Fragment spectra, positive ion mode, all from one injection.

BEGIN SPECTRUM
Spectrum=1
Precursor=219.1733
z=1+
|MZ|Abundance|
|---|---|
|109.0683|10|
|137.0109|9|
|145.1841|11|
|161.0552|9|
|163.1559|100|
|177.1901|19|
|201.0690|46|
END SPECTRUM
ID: Tentative composition C15H23O+. Much of the strong signal is not assigned to this ion. Eluted at 1999 s.

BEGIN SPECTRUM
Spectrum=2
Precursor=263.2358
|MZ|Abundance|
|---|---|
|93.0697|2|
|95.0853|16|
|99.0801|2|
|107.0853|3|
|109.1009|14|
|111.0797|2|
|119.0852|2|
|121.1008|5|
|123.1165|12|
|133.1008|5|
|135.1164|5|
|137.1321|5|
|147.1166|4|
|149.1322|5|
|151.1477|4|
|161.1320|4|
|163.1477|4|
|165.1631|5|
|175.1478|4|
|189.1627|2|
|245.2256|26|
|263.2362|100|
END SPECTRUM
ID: Ion formula C18H31O+; adduct and structure open. Likely class: Fatty Acyls. Estimated probability 1.00. Eluted at 2011 s.
Peak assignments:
  93.0697 = C7H9+
  95.0853 = C7H11+
  99.0801 = C6H11O+
  107.0853 = C8H11+
  109.1009 = C8H13+
  111.0797 = C7H11O+
  119.0852 = C9H11+
  121.1008 = C9H13+
  123.1165 = C9H15+
  133.1008 = C10H13+
  135.1164 = C10H15+
  137.1321 = C10H17+
  147.1166 = C11H15+
  149.1322 = C11H17+
  151.1477 = C11H19+
  161.1320 = C12H17+
  163.1477 = C12H19+
  165.1631 = C12H21+ (loss of C6H10O)
  175.1478 = C13H19+ (loss of C5H12O)
  189.1627 = C14H21+ (loss of C4H10O)
  245.2256 = C18H29+ (loss of H2O)
  263.2362 = precursor

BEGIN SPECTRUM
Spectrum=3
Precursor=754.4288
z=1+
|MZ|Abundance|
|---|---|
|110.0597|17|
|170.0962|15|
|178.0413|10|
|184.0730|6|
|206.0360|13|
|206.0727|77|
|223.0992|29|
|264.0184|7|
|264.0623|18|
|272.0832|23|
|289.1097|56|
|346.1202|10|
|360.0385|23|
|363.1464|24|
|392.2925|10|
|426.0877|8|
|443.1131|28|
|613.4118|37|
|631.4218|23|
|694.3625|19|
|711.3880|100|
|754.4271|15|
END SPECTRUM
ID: Neutral losses: C2H8NO4P to 613.4118. Low-mass fragments fit 170.0962 C12H12N+, 110.0597 C6H8NO+. Eluted at 2033 s.

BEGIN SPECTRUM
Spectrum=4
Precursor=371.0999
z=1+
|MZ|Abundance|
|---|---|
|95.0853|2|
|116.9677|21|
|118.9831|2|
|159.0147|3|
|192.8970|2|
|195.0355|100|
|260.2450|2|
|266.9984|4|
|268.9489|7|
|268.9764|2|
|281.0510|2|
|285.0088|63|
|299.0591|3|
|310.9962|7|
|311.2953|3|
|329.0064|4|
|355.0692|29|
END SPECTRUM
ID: Likely siloxane background ion. Estimated probability 0.95. Eluted at 2050 s.

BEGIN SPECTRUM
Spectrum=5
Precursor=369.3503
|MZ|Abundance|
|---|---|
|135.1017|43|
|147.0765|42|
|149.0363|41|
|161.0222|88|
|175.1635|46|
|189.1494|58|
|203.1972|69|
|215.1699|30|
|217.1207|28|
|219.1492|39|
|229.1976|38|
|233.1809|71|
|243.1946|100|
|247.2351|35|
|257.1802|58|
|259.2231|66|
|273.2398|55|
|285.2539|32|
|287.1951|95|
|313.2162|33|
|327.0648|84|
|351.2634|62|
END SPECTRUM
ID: Ion formula C27H45+; adduct and structure open. A better scan would help confirm this. Much of the strong signal is not assigned to this ion. Eluted at 2055 s.

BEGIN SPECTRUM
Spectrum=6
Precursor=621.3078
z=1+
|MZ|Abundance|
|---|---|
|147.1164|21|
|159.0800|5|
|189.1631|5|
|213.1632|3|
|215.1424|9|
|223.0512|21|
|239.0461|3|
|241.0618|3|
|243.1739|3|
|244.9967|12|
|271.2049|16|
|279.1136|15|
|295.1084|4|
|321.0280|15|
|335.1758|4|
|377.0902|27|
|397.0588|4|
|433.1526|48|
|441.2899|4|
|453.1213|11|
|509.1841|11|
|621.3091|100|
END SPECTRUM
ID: Tentative composition C33H51O7P2+. Estimated probability 0.52. Eluted at 2111 s.
Peak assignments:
  147.1164 = C11H15+
  159.0800 = C11H11O+
  189.1631 = C14H21+
  213.1632 = C16H21+
  215.1424 = C15H19O+
  223.0512 = C11H12O3P+
  239.0461 = C11H12O4P+
  241.0618 = C11H14O4P+
  243.1739 = C17H23O+
  244.9967 = C5H11O7P2+
  271.2049 = C19H27O+
  279.1136 = C15H20O3P+
  295.1084 = C15H20O4P+
  321.0280 = C11H15O7P2+
  335.1758 = C19H28O3P+
  377.0902 = C15H23O7P2+
  397.0588 = C17H19O7P2+
  433.1526 = C19H31O7P2+
  453.1213 = C21H27O7P2+
  509.1841 = C25H35O7P2+
  621.3091 = precursor

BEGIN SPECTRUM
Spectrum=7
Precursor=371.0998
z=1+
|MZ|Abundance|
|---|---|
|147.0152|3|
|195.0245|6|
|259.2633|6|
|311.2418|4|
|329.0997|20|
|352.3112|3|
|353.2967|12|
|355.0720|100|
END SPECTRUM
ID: Likely siloxane background ion. A better scan would help confirm this. Estimated probability 0.93. Eluted at 2118 s.

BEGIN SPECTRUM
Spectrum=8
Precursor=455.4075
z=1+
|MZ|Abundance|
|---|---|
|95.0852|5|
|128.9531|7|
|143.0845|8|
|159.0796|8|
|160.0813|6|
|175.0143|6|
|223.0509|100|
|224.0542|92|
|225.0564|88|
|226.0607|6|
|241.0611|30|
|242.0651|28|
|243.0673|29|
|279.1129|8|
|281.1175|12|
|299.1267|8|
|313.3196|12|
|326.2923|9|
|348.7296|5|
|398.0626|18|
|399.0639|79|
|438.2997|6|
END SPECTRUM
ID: Low-mass fragments fit 143.0845 C11H11+, 95.0852 C7H11+. Eluted at 2121 s.

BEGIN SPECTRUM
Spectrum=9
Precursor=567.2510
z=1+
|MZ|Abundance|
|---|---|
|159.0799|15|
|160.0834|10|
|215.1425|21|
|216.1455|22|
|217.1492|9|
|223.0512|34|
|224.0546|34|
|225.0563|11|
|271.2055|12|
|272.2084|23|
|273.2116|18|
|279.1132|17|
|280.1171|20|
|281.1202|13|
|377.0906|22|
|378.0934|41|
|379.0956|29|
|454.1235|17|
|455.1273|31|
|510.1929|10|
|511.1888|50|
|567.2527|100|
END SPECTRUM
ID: Neutral losses: C4H8 to 511.1888. Eluted at 2134 s.

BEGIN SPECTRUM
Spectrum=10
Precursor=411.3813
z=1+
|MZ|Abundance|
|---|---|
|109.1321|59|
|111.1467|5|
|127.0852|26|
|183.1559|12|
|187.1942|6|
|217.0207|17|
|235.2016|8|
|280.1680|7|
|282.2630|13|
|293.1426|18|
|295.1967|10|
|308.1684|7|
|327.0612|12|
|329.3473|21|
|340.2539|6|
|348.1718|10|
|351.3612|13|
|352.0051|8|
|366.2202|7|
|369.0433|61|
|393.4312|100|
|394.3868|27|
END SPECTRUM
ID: Tentative composition C26H51O3+. A better scan would help confirm this. Much of the strong signal is not assigned to this ion. Eluted at 2204 s.

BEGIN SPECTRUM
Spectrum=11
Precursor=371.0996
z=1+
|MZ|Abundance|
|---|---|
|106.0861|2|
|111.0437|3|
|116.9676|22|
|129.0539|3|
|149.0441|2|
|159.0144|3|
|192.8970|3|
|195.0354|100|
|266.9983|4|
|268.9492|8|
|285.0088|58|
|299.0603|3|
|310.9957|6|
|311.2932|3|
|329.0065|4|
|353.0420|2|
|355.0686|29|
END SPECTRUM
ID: Likely siloxane background ion. Estimated probability 0.95. Eluted at 2243 s.

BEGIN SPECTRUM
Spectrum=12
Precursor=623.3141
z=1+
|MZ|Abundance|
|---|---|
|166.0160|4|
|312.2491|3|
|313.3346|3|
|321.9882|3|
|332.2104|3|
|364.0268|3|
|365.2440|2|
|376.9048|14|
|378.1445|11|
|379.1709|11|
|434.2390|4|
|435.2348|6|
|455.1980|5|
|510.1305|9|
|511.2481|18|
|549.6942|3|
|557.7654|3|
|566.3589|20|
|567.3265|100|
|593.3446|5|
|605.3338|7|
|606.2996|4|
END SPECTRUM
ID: Tentative composition C33H51O7P2+. The selected precursor is its M+2 isotope peak. Eluted at 2287 s.

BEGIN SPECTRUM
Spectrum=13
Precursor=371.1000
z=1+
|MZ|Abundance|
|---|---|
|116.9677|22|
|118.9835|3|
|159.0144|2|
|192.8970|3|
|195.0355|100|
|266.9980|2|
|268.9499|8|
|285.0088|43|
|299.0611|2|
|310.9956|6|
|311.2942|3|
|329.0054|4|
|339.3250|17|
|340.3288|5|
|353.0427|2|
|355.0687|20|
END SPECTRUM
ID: Likely siloxane background ion. A better scan would help confirm this. Estimated probability 0.93. Eluted at 2311 s.

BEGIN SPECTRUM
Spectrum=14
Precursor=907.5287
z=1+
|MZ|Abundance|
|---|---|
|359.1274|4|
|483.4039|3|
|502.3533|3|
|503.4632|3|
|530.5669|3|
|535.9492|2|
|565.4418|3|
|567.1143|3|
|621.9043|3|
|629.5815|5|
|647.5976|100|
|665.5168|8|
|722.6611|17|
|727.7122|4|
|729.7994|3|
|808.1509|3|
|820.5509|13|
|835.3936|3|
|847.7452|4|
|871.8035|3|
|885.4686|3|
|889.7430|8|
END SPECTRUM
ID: Tentative composition C49H80O13P+. A better scan would help confirm this. Much of the strong signal is not assigned to this ion. Eluted at 2322 s.

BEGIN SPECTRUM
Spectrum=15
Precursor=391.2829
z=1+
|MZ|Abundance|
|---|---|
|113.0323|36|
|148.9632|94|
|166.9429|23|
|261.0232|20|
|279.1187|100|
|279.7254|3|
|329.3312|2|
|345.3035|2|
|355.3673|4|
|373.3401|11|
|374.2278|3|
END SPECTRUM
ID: Tentative composition C24H39O4+. A better scan would help confirm this. Much of the strong signal is not assigned to this ion. Eluted at 2339 s.

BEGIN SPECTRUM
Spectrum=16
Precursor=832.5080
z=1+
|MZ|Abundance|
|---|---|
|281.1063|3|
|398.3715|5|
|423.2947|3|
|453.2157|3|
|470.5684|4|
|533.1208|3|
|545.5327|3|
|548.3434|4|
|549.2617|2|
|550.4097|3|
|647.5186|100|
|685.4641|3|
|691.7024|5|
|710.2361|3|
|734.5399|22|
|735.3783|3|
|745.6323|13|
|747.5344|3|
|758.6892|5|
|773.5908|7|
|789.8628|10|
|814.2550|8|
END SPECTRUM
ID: Likely formula C46H74NO10P ([M+H]+, ion C46H75NO10P+). A better scan would help confirm this. Estimated probability 0.71. Eluted at 2378 s.

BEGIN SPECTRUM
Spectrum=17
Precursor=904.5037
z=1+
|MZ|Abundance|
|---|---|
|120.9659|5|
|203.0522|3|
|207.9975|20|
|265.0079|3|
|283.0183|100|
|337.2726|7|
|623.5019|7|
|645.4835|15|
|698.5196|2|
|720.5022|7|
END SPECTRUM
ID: A weak lead: PS 44:11, C50H76NO10P, [M+Na]+. A better scan would help confirm this. Estimated probability 0.65. Eluted at 2378 s.
Peak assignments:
  207.9975 = C3H8NNaO6P+
  283.0183 = C6H13NaO9P+
  337.2726 = C21H37O3+

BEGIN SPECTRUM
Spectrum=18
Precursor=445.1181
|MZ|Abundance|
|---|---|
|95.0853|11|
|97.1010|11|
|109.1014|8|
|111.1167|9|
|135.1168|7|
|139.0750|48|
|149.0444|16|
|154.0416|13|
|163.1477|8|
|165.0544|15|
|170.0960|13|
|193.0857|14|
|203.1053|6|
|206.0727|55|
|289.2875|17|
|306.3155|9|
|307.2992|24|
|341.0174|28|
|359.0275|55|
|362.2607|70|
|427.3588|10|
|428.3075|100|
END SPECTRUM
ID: Low-mass fragments fit 170.0960 C12H12N+, 163.1477 C12H19+, 135.1168 C10H15+, 111.1167 C8H15+, 109.1014 C8H13+, 97.1010 C7H13+, 95.0853 C7H11+. Eluted at 2419 s.

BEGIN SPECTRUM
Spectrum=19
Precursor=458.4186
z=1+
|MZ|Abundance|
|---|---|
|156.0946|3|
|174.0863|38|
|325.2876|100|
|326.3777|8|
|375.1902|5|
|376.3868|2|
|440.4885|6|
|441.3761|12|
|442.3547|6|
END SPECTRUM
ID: Ion formula C27H56NO4+; adduct and structure open. A better scan would help confirm this. Much of the strong signal is not assigned to this ion. Eluted at 2424 s.

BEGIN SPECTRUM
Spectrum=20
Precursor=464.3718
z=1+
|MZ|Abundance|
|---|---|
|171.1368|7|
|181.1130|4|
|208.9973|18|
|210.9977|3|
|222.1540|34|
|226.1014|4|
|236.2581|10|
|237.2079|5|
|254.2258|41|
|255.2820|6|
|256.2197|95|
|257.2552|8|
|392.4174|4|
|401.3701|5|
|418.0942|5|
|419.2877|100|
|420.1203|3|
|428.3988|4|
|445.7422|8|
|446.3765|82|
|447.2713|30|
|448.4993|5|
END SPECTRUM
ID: Tentative composition C28H50NO4+. A better scan would help confirm this. Much of the strong signal is not assigned to this ion. Eluted at 2426 s.

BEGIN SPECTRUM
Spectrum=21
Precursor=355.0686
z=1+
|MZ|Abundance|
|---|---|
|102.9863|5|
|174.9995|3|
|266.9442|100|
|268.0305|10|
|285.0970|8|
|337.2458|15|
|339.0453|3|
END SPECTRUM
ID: Likely siloxane background ion. A better scan would help confirm this. Estimated probability 0.93. Eluted at 2439 s.

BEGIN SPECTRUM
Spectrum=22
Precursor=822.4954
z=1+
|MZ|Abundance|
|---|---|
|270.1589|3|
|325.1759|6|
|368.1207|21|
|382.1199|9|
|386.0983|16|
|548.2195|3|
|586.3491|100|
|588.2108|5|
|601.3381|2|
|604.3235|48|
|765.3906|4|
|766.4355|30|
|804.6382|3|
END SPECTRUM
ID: Likely formula C48H69N3O7 ([M+Na]+, ion C48H69N3NaO7+). A better scan would help confirm this. Estimated probability 0.82. Eluted at 2459 s.
Peak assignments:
  368.1207 = C17H19N3NaO5+
  766.4355 = C44H61N3NaO7+ (loss of C4H8)
Candidates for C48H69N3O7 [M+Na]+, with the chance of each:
  CC(C)(C)c1cc(Cn2c(=O)n(Cc3cc(C(C)(C)C)c(O)c(C(C)(C)C)c3)c(=O)n(Cc3cc(C(C)(C)C)c(O)c(C(C)(C)CO)c3)c2=O)cc(C(C)(C)C)c1O (in silico) (5%)
  CC(C)(C)c1cc(Cn2c(=O)n(Cc3cc(C(C)(C)C)c(O)c(C(C)(C)C)c3)c(=O)n(C(O)c3cc(C(C)(C)C)c(O)c(C(C)(C)C)c3)c2=O)cc(C(C)(C)C)c1O (in silico) (3%)
  CC(C)(C)c1cc(Cn2c(=O)n(Cc3cc(C(C)(C)C)c(O)c(C(C)(C)C)c3)c(=O)n(Cc3cc(C(C)(C)C)c(O)c(C(C)(C)C)c3O)c2=O)cc(C(C)(C)C)c1O (in silico) (3%)
  not listed (89%)

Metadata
Sample origin: Mus musculus
MS platform: LTQ Orbitrap Velos
Time: 2 days
Material: brain cortex
Extract: MPLEx chloroform/methanol, lipid phase
Strain: C57BL/6J
Method: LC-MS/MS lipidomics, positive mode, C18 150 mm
Treatment: mock (PBS)
Study: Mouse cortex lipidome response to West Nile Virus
Keywords: omics, lipidomics, WNV
